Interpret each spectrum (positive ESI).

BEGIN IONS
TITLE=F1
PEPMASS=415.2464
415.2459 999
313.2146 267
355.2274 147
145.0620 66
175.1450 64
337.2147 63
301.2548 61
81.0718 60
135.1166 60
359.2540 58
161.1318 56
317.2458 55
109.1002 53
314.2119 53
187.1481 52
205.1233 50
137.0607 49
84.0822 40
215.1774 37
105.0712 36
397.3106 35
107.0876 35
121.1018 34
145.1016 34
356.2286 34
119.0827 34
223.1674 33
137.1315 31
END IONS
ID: Fragments with one fitting formula: 161.1318 C12H17+, 145.1016 C11H13+, 137.0607 C8H9O2+, 135.1166 C10H15+, 121.1018 C9H13+. No formula scored well. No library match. Elutes at 5.6 min.

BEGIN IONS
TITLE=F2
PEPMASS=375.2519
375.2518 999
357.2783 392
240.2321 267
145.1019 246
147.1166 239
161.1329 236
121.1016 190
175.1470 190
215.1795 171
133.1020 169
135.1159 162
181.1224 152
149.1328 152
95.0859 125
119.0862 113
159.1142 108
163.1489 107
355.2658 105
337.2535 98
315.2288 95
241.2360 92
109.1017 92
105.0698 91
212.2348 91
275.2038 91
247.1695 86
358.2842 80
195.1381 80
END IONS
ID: Best ion formula, uncertain: C23H35O4+. Elutes at 5.0 min.
Assigned peaks: 95.0859 C7H11+; 105.0698 C8H9+; 109.1017 C8H13+; 119.0862 C9H11+; 121.1016 C9H13+; 133.1020 C10H13+; 135.1159 C10H15+; 145.1019 C11H13+; 147.1166 C11H15+; 149.1328 C11H17+; 161.1329 C12H17+; 163.1489 C12H19+; 181.1224 C11H17O2+; 195.1381 C12H19O2+; 215.1795 C16H23+; 247.1695 C16H23O2+; 375.2518 C23H35O4+ (precursor)

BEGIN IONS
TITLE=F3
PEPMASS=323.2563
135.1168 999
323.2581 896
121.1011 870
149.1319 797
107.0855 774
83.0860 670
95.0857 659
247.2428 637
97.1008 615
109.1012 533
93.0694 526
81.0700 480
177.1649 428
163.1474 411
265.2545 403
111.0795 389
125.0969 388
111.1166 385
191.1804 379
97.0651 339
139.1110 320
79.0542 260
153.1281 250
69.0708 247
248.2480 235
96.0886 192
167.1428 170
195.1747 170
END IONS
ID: Best ion formula, uncertain: C18H36NaO3+. Elutes at 6.0 min.
Structure candidates for C18H36O3 [M+Na]+, most likely first: 18-hydroxyoctadecanoic acid, O=C(O)CCCCCCCCCCCCCCCCCO, p=24%; 10(S)-Hydroxyoctadecanoic acid, CCCCCCCCC(O)CCCCCCCCC(=O)O, p=11%; 9-hydroxy-octadecanoate, CCCCCCCCCC(O)CCCCCCCC(=O)O, p=4%; 11-Hydroxystearic acid, CCCCCCCC(O)CCCCCCCCCC(=O)O, p=4%; other, p=57%
Assigned peaks: 69.0708 C5H9+; 79.0542 C6H7+; 81.0700 C6H9+; 83.0860 C6H11+; 93.0694 C7H9+; 95.0857 C7H11+; 97.0651 C6H9O+; 97.1008 C7H13+; 107.0855 C8H11+; 109.1012 C8H13+; 111.0795 C7H11O+; 111.1166 C8H15+; 121.1011 C9H13+; 125.0969 C8H13O+; 135.1168 C10H15+; 139.1110 C9H15O+; 149.1319 C11H17+; 153.1281 C10H17O+; 163.1474 C12H19+; 167.1428 C11H19O+; 177.1649 C13H21+; 195.1747 C13H23O+; 247.2428 C18H31+ (loss of H5NaO3); 323.2581 C18H36NaO3+ (precursor)

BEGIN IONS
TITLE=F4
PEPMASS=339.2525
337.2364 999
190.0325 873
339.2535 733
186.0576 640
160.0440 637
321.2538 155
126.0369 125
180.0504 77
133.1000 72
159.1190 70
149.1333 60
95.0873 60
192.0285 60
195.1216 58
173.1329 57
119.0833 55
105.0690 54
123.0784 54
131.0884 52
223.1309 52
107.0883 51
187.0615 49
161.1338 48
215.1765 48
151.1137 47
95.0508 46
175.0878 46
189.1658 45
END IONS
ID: Best ion formula, uncertain: C20H35O4+. This scan alone may not settle the call. Much of the strong signal is not assigned to this ion. Elutes at 5.3 min.

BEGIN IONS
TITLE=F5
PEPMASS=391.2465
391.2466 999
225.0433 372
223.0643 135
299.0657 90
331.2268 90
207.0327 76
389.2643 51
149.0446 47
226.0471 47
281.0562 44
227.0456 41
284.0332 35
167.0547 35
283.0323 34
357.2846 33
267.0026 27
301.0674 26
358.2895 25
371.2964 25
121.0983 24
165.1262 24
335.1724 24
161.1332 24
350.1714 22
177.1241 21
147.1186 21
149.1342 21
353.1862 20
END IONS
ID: Best ion formula, uncertain: C21H36NaO5+. This scan alone may not settle the call. Elutes at 5.9 min.

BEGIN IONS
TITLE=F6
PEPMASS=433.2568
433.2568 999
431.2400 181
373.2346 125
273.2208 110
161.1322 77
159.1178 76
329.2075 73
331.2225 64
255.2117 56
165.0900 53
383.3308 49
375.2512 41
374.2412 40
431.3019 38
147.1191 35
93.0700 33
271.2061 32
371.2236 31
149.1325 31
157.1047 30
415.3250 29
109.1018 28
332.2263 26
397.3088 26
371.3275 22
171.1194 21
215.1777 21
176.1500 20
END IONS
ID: Best ion formula, uncertain: C25H37O6+. This scan alone may not settle the call. Elutes at 5.4 min.

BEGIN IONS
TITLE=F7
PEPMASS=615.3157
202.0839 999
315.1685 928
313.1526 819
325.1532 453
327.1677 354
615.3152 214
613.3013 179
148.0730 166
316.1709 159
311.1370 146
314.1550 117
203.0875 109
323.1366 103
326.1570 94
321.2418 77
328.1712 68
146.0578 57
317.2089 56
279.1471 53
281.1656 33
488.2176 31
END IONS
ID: [M+Na]+ of C33H44N4O6; a weak lead is Urobilinogen, CCC1=C(C)C(Cc2[nH]c(Cc3[nH]c(CC4NC(=O)C(C)=C4CC)c(C)c3CCC(=O)O)c(CCC(=O)O)c2C)NC1=O or something close to it. Elutes at 5.8 min.
Structure candidates for C33H44N4O6 [M+Na]+, most likely first: Urobilinogen, CCC1=C(C)C(Cc2[nH]c(Cc3[nH]c(CC4NC(=O)C(C)=C4CC)c(C)c3CCC(=O)O)c(CCC(=O)O)c2C)NC1=O, p=33%; CCC1=C(C)C(Cc2[nH]c(Cc3[nH]c(CC4NC(=O)C(CC)=C4C)c(C)c3CCC(=O)O)c(CCC(=O)O)c2C)NC1=O, p=16%; other, p=51%
Assigned peaks: 146.0578 C7H9NNaO+; 148.0730 C7H11NNaO+; 202.0839 C10H13NNaO2+; 615.3152 C33H44N4NaO6+ (precursor)

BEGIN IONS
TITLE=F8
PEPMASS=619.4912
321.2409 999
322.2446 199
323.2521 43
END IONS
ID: Best ion formula, uncertain: C36H68NaO6+. Elutes at 6.2 min.

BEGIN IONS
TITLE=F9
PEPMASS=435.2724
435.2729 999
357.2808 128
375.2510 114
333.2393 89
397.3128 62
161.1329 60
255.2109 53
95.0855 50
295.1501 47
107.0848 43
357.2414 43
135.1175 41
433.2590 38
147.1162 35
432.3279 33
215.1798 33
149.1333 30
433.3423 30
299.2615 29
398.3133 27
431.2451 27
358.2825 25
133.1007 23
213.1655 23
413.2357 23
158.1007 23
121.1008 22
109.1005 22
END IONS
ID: Best ion formula, uncertain: C25H39O6+. This scan alone may not settle the call. Elutes at 5.2 min.
Assigned peaks: 95.0855 C7H11+; 107.0848 C8H11+; 109.1005 C8H13+; 121.1008 C9H13+; 133.1007 C10H13+; 135.1175 C10H15+; 147.1162 C11H15+; 149.1333 C11H17+; 161.1329 C12H17+; 215.1798 C16H23+; 255.2109 C19H27+; 357.2414 C23H33O3+ (loss of C2H6O3); 357.2808 C24H37O2+ (loss of CH2O4); 375.2510 C23H35O4+ (loss of C2H4O2); 435.2729 C25H39O6+ (precursor)

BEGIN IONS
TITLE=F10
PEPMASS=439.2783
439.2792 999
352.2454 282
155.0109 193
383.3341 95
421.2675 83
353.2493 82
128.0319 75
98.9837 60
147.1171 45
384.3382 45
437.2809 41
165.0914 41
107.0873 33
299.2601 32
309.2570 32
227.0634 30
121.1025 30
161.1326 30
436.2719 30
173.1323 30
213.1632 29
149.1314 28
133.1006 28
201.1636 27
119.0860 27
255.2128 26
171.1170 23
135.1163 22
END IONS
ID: Likely formula C21H40N2O6 ([M+Na]+, ion C21H40N2NaO6+). Elutes at 5.4 min.
Assigned peaks: 119.0860 C9H11+; 128.0319 C3H7NNaO3+; 133.1006 C10H13+; 135.1163 C10H15+; 147.1171 C11H15+; 161.1326 C12H17+; 165.0914 C10H13O2+; 171.1170 C13H15+; 173.1323 C13H17+; 201.1636 C15H21+; 213.1632 C16H21+; 227.0634 C7H12N2NaO5+; 299.2601 C18H35O3+; 352.2454 C18H35NNaO4+ (loss of C3H5NO2); 421.2675 C21H38N2NaO5+ (loss of H2O); 439.2792 C21H40N2NaO6+ (precursor)

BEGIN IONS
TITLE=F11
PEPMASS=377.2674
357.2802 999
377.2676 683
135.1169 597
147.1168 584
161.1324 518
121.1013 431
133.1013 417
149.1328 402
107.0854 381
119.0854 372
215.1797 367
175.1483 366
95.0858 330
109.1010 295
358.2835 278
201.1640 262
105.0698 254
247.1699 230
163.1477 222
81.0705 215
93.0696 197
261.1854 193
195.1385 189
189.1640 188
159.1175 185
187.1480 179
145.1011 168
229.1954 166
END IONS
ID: Best ion formula, uncertain: C23H37O4+. Elutes at 5.1 min.
Assigned peaks: 81.0705 C6H9+; 93.0696 C7H9+; 95.0858 C7H11+; 105.0698 C8H9+; 107.0854 C8H11+; 109.1010 C8H13+; 119.0854 C9H11+; 121.1013 C9H13+; 133.1013 C10H13+; 135.1169 C10H15+; 145.1011 C11H13+; 147.1168 C11H15+; 149.1328 C11H17+; 159.1175 C12H15+; 161.1324 C12H17+; 163.1477 C12H19+; 175.1483 C13H19+; 187.1480 C14H19+; 189.1640 C14H21+; 195.1385 C12H19O2+; 201.1640 C15H21+; 215.1797 C16H23+; 229.1954 C17H25+; 247.1699 C16H23O2+; 261.1854 C17H25O2+; 377.2676 C23H37O4+ (precursor)

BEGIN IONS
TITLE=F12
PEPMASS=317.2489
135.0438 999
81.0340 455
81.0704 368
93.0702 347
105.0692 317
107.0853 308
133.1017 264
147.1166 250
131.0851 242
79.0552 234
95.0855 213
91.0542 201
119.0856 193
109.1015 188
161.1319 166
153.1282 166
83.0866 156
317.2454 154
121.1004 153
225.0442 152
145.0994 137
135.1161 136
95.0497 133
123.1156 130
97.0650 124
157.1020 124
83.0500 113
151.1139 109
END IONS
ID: Ion formula C21H33O2+; adduct and structure open. This scan alone may not settle the call. Elutes at 5.3 min.
Structure candidates for C21H32O2 [M+H]+, most likely first: CCCCCC(=O)C=CC=CCCCCCCCc1ccco1 (in silico), p=10%; other, p=90%
Assigned peaks: 79.0552 C6H7+; 81.0340 C5H5O+; 81.0704 C6H9+; 83.0500 C5H7O+; 83.0866 C6H11+; 91.0542 C7H7+; 93.0702 C7H9+; 95.0497 C6H7O+; 95.0855 C7H11+; 97.0650 C6H9O+; 105.0692 C8H9+; 107.0853 C8H11+; 109.1015 C8H13+; 119.0856 C9H11+; 121.1004 C9H13+; 131.0851 C10H11+; 133.1017 C10H13+; 135.0438 C8H7O2+; 135.1161 C10H15+; 147.1166 C11H15+; 153.1282 C10H17O+; 157.1020 C12H13+; 161.1319 C12H17+; 317.2454 C21H33O2+ (precursor)

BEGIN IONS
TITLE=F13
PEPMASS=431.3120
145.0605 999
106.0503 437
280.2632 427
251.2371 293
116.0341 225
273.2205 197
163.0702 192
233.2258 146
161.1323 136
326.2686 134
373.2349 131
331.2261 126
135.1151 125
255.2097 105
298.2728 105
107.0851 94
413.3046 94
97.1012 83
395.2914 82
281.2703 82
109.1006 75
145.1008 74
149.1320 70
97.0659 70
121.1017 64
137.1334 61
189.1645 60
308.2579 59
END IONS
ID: [M+H]+ of C22H42N2O6; a weak lead is N-3-hydroxy-13-methyl-hexadecanoyl glycyl-serine, CC(C)CCCCCCCCCCCC(O)CC(=O)NCC(=O)NC(CO)C(=O)O or something close to it. Class: Carboxylic acids and derivatives. Elutes at 5.6 min.
Structure candidates for C22H42N2O6 [M+H]+, most likely first: N-3-hydroxy-13-methyl-hexadecanoyl glycyl-serine, CC(C)CCCCCCCCCCCC(O)CC(=O)NCC(=O)NC(CO)C(=O)O, p=62%; CCCCCCCCCCCCCCC(O)CC(=O)NCC(=O)NC(CO)C(=O)O (in silico), p=4%; other, p=34%
Assigned peaks: 97.1012 C7H13+; 106.0503 C3H8NO3+; 107.0851 C8H11+; 109.1006 C8H13+; 116.0341 C4H6NO3+; 121.1017 C9H13+; 137.1334 C10H17+; 145.0605 C5H9N2O3+; 145.1008 C11H13+; 149.1320 C11H17+; 161.1323 C12H17+; 189.1645 C14H21+; 233.2258 C17H29+; 251.2371 C17H31O+; 255.2097 C19H27+; 273.2205 C19H29O+; 280.2632 C18H34NO+; 298.2728 C18H36NO2+; 308.2579 C19H34NO2+; 326.2686 C19H36NO3+; 331.2261 C21H31O3+; 373.2349 C18H33N2O6+ (loss of C4H10); 395.2914 C22H39N2O4+ (loss of 2 H2O)

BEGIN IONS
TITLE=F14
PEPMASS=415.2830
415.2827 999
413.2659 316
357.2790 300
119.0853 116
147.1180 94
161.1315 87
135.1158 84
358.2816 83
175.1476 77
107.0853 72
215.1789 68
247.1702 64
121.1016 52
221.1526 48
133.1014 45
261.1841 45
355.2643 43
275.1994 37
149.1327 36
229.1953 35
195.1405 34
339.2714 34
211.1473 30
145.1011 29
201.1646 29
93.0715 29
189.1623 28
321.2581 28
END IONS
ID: Ion formula C24H40NaO4+; adduct and structure open. Class: Steroids and steroid derivatives. Elutes at 5.1 min.
Assigned peaks: 107.0853 C8H11+; 119.0853 C9H11+; 121.1016 C9H13+; 133.1014 C10H13+; 145.1011 C11H13+; 149.1327 C11H17+; 175.1476 C13H19+; 201.1646 C15H21+; 211.1473 C16H19+; 215.1789 C16H23+; 229.1953 C17H25+; 247.1702 C16H23O2+; 321.2581 C24H33+ (loss of H7NaO4); 355.2643 C24H35O2+ (loss of H5NaO2); 357.2790 C24H37O2+ (loss of H3NaO2); 415.2827 C24H40NaO4+ (precursor)

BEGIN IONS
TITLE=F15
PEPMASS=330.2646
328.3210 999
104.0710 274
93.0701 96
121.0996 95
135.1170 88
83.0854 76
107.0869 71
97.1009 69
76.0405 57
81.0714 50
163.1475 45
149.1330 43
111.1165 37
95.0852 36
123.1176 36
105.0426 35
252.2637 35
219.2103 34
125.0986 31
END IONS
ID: Ion formula C18H36NO4+; adduct and structure open. Much of the strong signal is not assigned to this ion. Elutes at 5.7 min.

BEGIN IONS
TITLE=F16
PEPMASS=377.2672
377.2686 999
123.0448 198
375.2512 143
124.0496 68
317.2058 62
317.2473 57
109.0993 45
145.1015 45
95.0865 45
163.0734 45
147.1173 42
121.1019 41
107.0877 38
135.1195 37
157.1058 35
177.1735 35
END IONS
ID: Best ion formula, uncertain: C21H38NaO4+. This scan alone may not settle the call. Elutes at 5.6 min.
Assigned peaks: 95.0865 C7H11+; 121.1019 C9H13+; 123.0448 C7H7O2+; 145.1015 C11H13+; 147.1173 C11H15+; 163.0734 C8H12NaO2+; 377.2686 C21H38NaO4+ (precursor)

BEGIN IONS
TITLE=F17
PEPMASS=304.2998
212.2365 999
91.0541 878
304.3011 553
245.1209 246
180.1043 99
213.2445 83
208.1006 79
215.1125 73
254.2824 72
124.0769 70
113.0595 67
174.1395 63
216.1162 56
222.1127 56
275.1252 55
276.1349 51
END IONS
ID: Likely Benzododecinium, CCCCCCCCCCCC[N+](C)(C)Cc1ccccc1 or a close isomer (C21H38N, [M]+). This scan alone may not settle the call. Elutes at 5.4 min.
Structure candidates for C21H38N [M]+, most likely first: Benzododecinium, CCCCCCCCCCCC[N+](C)(C)Cc1ccccc1, p=90%; other, p=10%
Assigned peaks: 91.0541 C7H7+; 212.2365 C14H30N+ (loss of C7H8); 304.3011 C21H38N+ (precursor)

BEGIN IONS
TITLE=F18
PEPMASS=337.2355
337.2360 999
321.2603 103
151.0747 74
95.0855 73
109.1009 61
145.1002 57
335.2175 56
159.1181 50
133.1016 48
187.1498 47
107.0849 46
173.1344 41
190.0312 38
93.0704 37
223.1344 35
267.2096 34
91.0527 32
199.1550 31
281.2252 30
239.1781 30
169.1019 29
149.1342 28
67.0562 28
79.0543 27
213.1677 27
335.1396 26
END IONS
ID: Best ion formula, uncertain: C20H33O4+. This scan alone may not settle the call. Elutes at 5.2 min.

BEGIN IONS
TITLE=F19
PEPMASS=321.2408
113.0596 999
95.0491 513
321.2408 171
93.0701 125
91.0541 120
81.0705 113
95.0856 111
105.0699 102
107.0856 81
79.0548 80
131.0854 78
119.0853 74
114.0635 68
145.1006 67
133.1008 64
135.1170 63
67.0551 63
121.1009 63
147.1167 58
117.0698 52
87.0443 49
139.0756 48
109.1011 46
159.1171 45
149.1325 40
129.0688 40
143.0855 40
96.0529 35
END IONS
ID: Tentatively 10-Oxooctadecanoic acid, CCCCCCCCC(=O)CCCCCCCCC(=O)O (C18H34O3, [M+Na]+). This ion alone may not settle the call. Elutes at 6.2 min.
Assigned peaks: 67.0551 C5H7+; 79.0548 C6H7+; 81.0705 C6H9+; 87.0443 C4H7O2+; 91.0541 C7H7+; 93.0701 C7H9+; 95.0491 C6H7O+; 95.0856 C7H11+; 105.0699 C8H9+; 107.0856 C8H11+; 109.1011 C8H13+; 113.0596 C6H9O2+; 117.0698 C9H9+; 119.0853 C9H11+; 121.1009 C9H13+; 131.0854 C10H11+; 133.1008 C10H13+; 135.1170 C10H15+; 139.0756 C8H11O2+; 145.1006 C11H13+; 147.1167 C11H15+; 149.1325 C11H17+; 159.1171 C12H15+; 321.2408 C18H34NaO3+ (precursor)

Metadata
Source: Homo sapiens
MS platform: maXis
Preparation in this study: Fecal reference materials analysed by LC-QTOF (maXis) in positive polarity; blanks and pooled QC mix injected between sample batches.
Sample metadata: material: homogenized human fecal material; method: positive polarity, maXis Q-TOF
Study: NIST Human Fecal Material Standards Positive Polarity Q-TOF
